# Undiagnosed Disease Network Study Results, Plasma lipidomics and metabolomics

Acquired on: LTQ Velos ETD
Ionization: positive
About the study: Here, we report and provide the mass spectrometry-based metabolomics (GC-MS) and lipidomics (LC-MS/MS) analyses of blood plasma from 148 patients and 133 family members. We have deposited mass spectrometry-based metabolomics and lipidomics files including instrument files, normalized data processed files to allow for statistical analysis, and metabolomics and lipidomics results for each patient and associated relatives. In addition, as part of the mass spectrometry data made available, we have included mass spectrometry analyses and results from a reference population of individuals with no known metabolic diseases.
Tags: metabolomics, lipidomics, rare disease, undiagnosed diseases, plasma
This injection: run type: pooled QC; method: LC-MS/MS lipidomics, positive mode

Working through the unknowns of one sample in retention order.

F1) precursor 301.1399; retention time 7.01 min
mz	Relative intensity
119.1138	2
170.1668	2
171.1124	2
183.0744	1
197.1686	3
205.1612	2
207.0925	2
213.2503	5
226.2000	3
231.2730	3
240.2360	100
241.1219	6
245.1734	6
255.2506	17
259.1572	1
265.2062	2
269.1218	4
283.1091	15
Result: Ion formula C16H22NaO4+; adduct and structure open. This ion alone may not settle the call.

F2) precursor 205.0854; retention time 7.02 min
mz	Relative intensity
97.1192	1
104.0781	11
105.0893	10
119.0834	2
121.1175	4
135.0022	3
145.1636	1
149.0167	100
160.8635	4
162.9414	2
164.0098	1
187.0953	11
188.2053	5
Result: Best ion formula, uncertain: C12H13O3+. A better scan would help confirm this. Some main peaks are unassigned, so the spectrum may be mixed.

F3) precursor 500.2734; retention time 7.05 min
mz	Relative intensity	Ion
120.9660	4
145.9977	2
164.0082	2
176.9922	1
195.0027	4
337.2736	10	C21H37O3+
359.2552	2
377.2664	3
439.2214	13	C21H37NaO6P+
457.2320	100	C21H39NaO7P+
Result: A weak lead: LPE 18:2, C23H44NO7P, [M+Na]+.

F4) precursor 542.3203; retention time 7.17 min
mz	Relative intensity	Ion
104.1067	37	C5H14NO+
146.9817	11	C2H5NaO4P+
337.2734	5	C21H37O3+
359.2556	1
439.2216	1
483.2474	100	C23H41NaO7P+
542.3210	8	C26H50NNaO7P+ (precursor)
Result: Likely formula C26H50NO7P ([M+Na]+, ion C26H50NNaO7P+).

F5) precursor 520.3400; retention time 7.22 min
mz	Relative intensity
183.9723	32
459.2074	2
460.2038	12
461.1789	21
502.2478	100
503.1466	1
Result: Ion formula C26H51NO7P+; adduct and structure open. A better scan would help confirm this. Some main peaks are unassigned, so the spectrum may be mixed.

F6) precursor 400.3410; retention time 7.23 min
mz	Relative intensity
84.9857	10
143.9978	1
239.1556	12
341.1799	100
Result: Best ion formula, uncertain: C23H46NO4+. Some main peaks are unassigned, so the spectrum may be mixed.

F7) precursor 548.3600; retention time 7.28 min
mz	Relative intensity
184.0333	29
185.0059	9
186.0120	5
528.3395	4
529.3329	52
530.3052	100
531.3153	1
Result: Best ion formula, uncertain: C28H53NO7P+. The selected precursor is its M+2 isotope peak.

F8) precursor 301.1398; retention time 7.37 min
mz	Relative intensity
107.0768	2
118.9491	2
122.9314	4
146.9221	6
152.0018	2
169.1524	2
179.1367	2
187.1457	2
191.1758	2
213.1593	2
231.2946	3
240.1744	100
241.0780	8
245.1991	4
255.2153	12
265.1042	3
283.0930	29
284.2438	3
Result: Ion formula C16H22NaO4+; adduct and structure open. This ion alone may not settle the call.
